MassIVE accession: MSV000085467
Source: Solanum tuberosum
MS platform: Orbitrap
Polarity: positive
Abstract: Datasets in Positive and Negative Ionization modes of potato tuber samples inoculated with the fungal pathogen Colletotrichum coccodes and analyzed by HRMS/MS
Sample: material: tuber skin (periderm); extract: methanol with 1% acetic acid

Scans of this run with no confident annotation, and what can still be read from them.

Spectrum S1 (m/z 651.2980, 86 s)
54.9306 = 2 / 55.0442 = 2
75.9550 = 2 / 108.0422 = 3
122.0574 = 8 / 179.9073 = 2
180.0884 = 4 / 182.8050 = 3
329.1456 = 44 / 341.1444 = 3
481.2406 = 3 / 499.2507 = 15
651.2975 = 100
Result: Candidate ion formulas, none certain: C31H48NaO13+ (66% of fragment height).

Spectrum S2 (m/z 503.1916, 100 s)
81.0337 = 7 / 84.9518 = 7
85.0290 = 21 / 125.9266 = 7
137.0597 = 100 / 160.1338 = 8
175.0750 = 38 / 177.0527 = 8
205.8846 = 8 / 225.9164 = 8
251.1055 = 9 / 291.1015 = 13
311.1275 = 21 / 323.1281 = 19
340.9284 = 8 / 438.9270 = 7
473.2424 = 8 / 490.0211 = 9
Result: [M+H-H2O]+ of C26H32O11; probably Dehydrodiconiferyl alcohol 4-O-beta-D-glucopyranoside, COc1cc(C2Oc3c(OC)cc(C=CCO)cc3C2CO)ccc1OC1OC(CO)C(O)C(O)C1O or a near isomer. Confidence 0.76.
Ranked candidates for C26H32O11 [M+H-H2O]+: Dehydrodiconiferyl alcohol 4-O-beta-D-glucopyranoside, COc1cc(C2Oc3c(OC)cc(C=CCO)cc3C2CO)ccc1OC1OC(CO)C(O)C(O)C1O (0.25) | something else (0.75)
Assigned peaks: m/z 81.0337 C5H5O+ | m/z 85.0290 C4H5O2+ | m/z 137.0597 C8H9O2+ | m/z 175.0750 C11H11O2+ | m/z 291.1015 C19H15O3+ | m/z 311.1275 C19H19O4+ | m/z 323.1281 C20H19O4+

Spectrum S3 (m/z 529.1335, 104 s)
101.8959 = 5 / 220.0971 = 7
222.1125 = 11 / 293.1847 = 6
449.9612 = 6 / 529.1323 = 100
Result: Tentative composition C26H30BrN2O5+. Confidence 0.53.
Assigned peaks: m/z 220.0971 C12H14NO3+ | m/z 222.1125 C12H16NO3+ | m/z 529.1323 C26H30BrN2O5+ (precursor)

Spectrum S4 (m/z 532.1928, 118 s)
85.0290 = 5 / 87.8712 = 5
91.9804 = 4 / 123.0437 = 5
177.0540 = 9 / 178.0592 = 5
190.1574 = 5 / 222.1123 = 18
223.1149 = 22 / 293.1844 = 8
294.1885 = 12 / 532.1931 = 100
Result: Composition C28H31NNaO8+; not identified further. This ion alone may not settle the call.

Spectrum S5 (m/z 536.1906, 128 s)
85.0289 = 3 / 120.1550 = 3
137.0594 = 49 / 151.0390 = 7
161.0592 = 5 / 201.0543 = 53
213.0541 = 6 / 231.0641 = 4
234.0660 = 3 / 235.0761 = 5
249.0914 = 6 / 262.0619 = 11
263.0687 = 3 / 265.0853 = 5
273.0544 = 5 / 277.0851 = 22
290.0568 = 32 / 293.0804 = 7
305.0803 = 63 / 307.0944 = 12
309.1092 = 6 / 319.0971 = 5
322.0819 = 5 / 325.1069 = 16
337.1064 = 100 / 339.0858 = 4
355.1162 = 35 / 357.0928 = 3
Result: Tentative composition C29H30NO9+. Confidence 0.88.
Assigned peaks: m/z 137.0594 C8H9O2+ | m/z 151.0390 C8H7O3+ | m/z 161.0592 C10H9O2+ | m/z 201.0543 C12H9O3+ | m/z 213.0541 C13H9O3+ | m/z 235.0761 C16H11O2+ | m/z 249.0914 C17H13O2+ | m/z 262.0619 C17H10O3+• | m/z 265.0853 C17H13O3+ | m/z 277.0851 C18H13O3+ | m/z 290.0568 C18H10O4+• | m/z 293.0804 C18H13O4+ | m/z 305.0803 C19H13O4+ | m/z 319.0971 C20H15O4+ | m/z 325.1069 C19H17O5+ | m/z 337.1064 C20H17O5+ | m/z 355.1162 C20H19O6+

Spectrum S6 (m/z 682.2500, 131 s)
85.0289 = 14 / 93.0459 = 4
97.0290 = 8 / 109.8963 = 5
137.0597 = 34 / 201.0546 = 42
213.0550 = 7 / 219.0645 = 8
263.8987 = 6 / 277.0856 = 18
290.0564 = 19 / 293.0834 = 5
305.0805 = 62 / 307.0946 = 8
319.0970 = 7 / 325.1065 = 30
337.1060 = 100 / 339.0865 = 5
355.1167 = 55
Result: Low-mass fragments fit 97.0290 C5H5O2+, 85.0289 C4H5O2+. Candidate ion formulas, none certain: C35H40NO13+ (88% of fragment height); C26H45NNaO18+ (92% of fragment height).

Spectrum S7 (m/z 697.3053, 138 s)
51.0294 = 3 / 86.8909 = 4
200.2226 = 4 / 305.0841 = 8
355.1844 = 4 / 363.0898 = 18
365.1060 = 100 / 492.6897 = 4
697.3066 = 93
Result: Tentative composition C32H50NaO15+. Confidence 0.73.
Assigned peaks: m/z 305.0841 C10H18NaO9+ | m/z 363.0898 C12H20NaO11+ | m/z 365.1060 C12H22NaO11+ | m/z 697.3066 C32H50NaO15+ (precursor)

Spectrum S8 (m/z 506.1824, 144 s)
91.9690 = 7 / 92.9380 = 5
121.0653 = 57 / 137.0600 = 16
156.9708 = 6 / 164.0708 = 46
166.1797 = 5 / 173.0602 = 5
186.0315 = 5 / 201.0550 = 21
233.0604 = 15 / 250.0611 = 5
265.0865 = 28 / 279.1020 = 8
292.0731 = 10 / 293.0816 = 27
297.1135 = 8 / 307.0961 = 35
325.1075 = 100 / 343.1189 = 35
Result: Likely formula C28H27NO8 ([M+H]+, ion C28H28NO8+). Confidence 0.70.
Assigned peaks: m/z 121.0653 C8H9O+ | m/z 137.0600 C8H9O2+ | m/z 164.0708 C9H10NO2+ | m/z 173.0602 C11H9O2+ | m/z 201.0550 C12H9O3+ | m/z 233.0604 C16H9O2+ | m/z 265.0865 C17H13O3+ | m/z 279.1020 C18H15O3+ | m/z 293.0816 C18H13O4+ | m/z 297.1135 C18H17O4+ | m/z 307.0961 C19H15O4+ | m/z 325.1075 C19H17O5+ | m/z 343.1189 C19H19O6+

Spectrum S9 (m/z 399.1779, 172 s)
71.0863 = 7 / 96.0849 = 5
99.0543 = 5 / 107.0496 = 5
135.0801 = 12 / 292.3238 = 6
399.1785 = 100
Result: [M+Na]+ of C21H28O6, probably Bisphenol A bis(2,3-dihydroxypropyl) ether, CC(C)(c1ccc(OCC(O)CO)cc1)c1ccc(OCC(O)CO)cc1. Class: Benzene and substituted derivatives. Confidence 0.79.
Ranked candidates for C21H28O6 [M+Na]+: Bisphenol A bis(2,3-dihydroxypropyl) ether, CC(C)(c1ccc(OCC(O)CO)cc1)c1ccc(OCC(O)CO)cc1 (0.79) | something else (0.21)
Assigned peaks: m/z 71.0863 C5H11+ | m/z 107.0496 C7H7O+ | m/z 135.0801 C9H11O+ | m/z 399.1785 C21H28NaO6+ (precursor)

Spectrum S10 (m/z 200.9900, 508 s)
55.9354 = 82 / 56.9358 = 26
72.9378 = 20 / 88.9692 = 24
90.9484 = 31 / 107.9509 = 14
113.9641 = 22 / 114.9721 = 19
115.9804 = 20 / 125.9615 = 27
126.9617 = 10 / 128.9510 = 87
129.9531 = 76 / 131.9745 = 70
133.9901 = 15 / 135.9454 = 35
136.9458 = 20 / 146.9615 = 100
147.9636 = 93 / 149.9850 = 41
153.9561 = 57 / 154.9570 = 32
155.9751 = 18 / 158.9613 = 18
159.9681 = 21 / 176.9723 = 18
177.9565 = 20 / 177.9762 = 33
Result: Likely inorganic or metal-containing ion. Confidence 0.80.
